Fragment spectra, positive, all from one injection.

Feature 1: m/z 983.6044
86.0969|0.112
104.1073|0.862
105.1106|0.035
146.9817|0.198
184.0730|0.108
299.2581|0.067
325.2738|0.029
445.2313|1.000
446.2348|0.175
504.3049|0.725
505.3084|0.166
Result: Small ions: 104.1073 C5H14NO+, 86.0969 C5H12N+. Commonly read as 104.1073 (choline), though other structures fit. RT 912 s.

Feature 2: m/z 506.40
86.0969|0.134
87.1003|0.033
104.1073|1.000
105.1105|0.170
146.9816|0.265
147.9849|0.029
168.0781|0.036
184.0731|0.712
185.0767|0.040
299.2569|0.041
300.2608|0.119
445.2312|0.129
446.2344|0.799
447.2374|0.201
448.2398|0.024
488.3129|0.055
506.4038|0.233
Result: Small ions: 104.1073 C5H14NO+, 86.0969 C5H12N+. Commonly read as 104.1073 (choline), though other structures fit. RT 913 s.

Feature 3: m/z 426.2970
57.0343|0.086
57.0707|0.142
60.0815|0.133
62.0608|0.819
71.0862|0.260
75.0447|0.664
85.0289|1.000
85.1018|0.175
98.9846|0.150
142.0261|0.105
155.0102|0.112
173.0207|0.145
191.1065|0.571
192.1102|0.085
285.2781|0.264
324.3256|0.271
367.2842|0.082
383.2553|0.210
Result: Small ions: 85.1018 C6H13+, 85.0289 C4H5O2+, 75.0447 C3H7O2+, 71.0862 C5H11+, 62.0608 C2H8NO+, 60.0815 C3H10N+, 57.0707 C4H9+, 57.0343 C3H5O+. Commonly read as 85.0289 (the acylcarnitine marker), though other structures fit. RT 916 s.

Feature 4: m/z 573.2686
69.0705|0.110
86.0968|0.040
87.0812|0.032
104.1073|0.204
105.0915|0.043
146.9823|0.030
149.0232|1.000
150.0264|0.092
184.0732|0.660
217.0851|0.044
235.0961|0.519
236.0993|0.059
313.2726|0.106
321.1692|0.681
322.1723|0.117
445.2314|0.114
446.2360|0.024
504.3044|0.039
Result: Small ions: 104.1073 C5H14NO+, 69.0705 C5H9+. Commonly read as 104.1073 (choline), though other structures fit. RT 917 s.

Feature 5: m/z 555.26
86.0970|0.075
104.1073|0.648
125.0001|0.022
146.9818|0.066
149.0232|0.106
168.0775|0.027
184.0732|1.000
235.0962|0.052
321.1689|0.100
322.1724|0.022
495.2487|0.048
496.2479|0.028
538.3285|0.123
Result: Small ions: 104.1073 C5H14NO+, 86.0970 C5H12N+. Commonly read as 104.1073 (choline), though other structures fit. RT 918 s.

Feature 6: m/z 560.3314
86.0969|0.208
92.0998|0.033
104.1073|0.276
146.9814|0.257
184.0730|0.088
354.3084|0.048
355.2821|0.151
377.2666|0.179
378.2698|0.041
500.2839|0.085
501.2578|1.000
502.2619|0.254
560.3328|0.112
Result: Small ions: 104.1073 C5H14NO+, 86.0969 C5H12N+. Commonly read as 104.1073 (choline), though other structures fit. RT 919 s.

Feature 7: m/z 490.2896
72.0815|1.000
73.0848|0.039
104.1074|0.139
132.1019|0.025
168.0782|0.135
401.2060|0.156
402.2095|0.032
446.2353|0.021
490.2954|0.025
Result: Small ions: 104.1074 C5H14NO+, 72.0815 C4H10N+. RT 921 s.

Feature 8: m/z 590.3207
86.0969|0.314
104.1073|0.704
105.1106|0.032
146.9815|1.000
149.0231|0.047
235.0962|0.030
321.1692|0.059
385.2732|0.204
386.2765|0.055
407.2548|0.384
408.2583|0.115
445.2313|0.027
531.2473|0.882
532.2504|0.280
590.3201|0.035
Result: Small ions: 104.1073 C5H14NO+, 86.0969 C5H12N+. Commonly read as 104.1073 (choline), 86.0969 (leucine or isoleucine immonium), though other structures fit. RT 922 s.

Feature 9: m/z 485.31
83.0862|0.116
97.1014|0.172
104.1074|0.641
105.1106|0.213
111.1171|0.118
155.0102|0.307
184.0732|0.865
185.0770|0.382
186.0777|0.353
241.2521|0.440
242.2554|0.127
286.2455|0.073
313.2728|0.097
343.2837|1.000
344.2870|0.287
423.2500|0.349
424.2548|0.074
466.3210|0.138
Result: Small ions: 111.1171 C8H15+, 104.1074 C5H14NO+, 97.1014 C7H13+, 83.0862 C6H11+. Commonly read as 104.1074 (choline), though other structures fit. RT 923 s.

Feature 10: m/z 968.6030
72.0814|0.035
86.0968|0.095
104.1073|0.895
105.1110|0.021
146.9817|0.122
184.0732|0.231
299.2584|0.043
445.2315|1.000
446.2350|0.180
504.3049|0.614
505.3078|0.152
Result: Small ions: 104.1073 C5H14NO+, 86.0968 C5H12N+. Commonly read as 104.1073 (choline), though other structures fit. RT 923 s.

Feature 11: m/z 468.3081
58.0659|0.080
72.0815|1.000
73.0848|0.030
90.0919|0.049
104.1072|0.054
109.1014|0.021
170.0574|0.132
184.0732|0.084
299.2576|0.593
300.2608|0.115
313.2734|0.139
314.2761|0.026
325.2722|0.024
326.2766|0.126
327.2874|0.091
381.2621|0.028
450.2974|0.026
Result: Small ions: 104.1072 C5H14NO+, 72.0815 C4H10N+, 58.0659 C3H8N+. RT 924 s.

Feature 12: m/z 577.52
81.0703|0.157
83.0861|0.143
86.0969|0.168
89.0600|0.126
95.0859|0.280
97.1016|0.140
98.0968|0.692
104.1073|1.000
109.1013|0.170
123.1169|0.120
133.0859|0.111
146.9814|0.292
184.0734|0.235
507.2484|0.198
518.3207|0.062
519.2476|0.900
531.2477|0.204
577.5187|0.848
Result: Small ions: 123.1169 C9H15+, 109.1013 C8H13+, 104.1073 C5H14NO+, 98.0968 C6H12N+, 97.1016 C7H13+, 95.0859 C7H11+, 89.0600 C4H9O2+, 86.0969 C5H12N+, 83.0861 C6H11+, 81.0703 C6H9+. Commonly read as 104.1073 (choline), though other structures fit. RT 926 s.

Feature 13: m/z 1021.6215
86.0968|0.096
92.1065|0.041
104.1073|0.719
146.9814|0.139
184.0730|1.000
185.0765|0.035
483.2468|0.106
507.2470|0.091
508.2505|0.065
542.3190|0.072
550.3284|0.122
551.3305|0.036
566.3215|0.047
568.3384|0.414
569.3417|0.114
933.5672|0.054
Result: Small ions: 104.1073 C5H14NO+, 86.0968 C5H12N+. Commonly read as 104.1073 (choline), though other structures fit. RT 927 s.

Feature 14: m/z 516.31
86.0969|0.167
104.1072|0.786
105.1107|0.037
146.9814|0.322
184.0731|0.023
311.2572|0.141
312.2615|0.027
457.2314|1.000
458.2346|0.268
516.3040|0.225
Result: Small ions: 104.1072 C5H14NO+, 86.0969 C5H12N+. Commonly read as 104.1072 (choline), though other structures fit. RT 928 s.

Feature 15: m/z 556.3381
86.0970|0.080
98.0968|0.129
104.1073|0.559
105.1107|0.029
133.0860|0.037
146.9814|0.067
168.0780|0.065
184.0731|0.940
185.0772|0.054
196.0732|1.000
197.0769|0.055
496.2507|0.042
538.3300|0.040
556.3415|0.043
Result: Small ions: 104.1073 C5H14NO+, 98.0968 C6H12N+, 86.0970 C5H12N+. Commonly read as 104.1073 (choline), though other structures fit. RT 930 s.

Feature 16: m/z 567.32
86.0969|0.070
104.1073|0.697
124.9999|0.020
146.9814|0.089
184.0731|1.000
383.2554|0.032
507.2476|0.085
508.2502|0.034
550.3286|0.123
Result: Small ions: 104.1073 C5H14NO+, 86.0969 C5H12N+. Commonly read as 104.1073 (choline), though other structures fit. RT 930 s.

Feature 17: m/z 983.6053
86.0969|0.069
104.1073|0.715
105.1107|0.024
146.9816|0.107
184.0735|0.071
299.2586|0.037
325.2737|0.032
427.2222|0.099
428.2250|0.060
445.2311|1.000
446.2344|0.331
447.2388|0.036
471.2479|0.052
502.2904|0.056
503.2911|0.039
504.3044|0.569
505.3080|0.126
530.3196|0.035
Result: Small ions: 104.1073 C5H14NO+, 86.0969 C5H12N+. Commonly read as 104.1073 (choline), though other structures fit. RT 933 s.

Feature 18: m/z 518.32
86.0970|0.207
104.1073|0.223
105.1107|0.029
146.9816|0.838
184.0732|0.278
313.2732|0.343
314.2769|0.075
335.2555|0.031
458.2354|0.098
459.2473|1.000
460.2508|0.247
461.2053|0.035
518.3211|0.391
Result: Small ions: 104.1073 C5H14NO+, 86.0970 C5H12N+. Commonly read as 104.1073 (choline), though other structures fit. RT 936 s.

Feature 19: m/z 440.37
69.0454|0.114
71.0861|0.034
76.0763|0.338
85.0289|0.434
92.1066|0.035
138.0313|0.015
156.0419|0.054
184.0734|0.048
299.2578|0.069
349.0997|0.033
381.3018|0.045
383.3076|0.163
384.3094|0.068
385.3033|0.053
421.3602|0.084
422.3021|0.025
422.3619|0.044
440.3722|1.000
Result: Small ions: 85.0289 C4H5O2+, 76.0763 C3H10NO+, 71.0861 C5H11+, 69.0454 C3H5N2+. RT 937 s.

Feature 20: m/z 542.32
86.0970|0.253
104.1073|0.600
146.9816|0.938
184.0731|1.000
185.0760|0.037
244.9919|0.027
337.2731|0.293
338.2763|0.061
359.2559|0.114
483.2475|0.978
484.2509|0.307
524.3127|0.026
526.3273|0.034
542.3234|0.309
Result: Small ions: 104.1073 C5H14NO+, 86.0970 C5H12N+. Commonly read as 104.1073 (choline), though other structures fit. RT 940 s.

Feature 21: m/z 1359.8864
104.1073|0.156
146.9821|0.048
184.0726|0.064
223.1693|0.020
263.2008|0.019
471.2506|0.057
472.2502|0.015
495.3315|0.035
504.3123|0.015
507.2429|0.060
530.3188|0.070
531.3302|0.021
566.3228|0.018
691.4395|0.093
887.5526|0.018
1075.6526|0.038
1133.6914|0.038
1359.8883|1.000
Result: Small ions: 104.1073 C5H14NO+. Commonly read as 104.1073 (choline), though other structures fit. RT 941 s.

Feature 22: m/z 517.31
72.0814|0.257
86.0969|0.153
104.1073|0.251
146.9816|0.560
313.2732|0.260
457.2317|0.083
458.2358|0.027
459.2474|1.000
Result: Small ions: 104.1073 C5H14NO+, 86.0969 C5H12N+, 72.0814 C4H10N+. Commonly read as 104.1073 (choline), though other structures fit. RT 942 s.

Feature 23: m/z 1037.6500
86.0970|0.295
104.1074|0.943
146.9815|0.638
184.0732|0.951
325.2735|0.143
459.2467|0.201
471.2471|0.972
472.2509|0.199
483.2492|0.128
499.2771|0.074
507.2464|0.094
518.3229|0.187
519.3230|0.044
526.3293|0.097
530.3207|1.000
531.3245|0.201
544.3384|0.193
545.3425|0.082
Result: Small ions: 104.1074 C5H14NO+, 86.0970 C5H12N+. Commonly read as 104.1074 (choline), though other structures fit. RT 943 s.

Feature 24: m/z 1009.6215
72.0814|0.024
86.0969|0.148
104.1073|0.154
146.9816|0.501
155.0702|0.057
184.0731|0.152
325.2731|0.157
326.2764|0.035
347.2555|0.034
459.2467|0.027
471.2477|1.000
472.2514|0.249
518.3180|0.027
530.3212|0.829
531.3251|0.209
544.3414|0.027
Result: Small ions: 104.1073 C5H14NO+, 86.0969 C5H12N+. Commonly read as 104.1073 (choline), though other structures fit. RT 944 s.

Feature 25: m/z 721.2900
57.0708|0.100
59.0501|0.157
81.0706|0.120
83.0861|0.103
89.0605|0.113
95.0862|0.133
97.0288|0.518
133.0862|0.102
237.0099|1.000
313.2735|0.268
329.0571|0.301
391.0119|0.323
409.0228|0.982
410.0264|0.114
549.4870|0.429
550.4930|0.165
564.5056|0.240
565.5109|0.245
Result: Small ions: 133.0862 C6H13O3+, 97.0288 C5H5O2+, 95.0862 C7H11+, 89.0605 C4H9O2+, 83.0861 C6H11+, 81.0706 C6H9+. RT 946 s.

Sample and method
Sample origin: Theonella swinhoei
Mass spectrometer: Q Exactive
Preparation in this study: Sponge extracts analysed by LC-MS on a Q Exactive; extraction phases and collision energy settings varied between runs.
Sample metadata: material: sponge tissue
Dataset: Theonella swinhoei (white chemotype)
Accession: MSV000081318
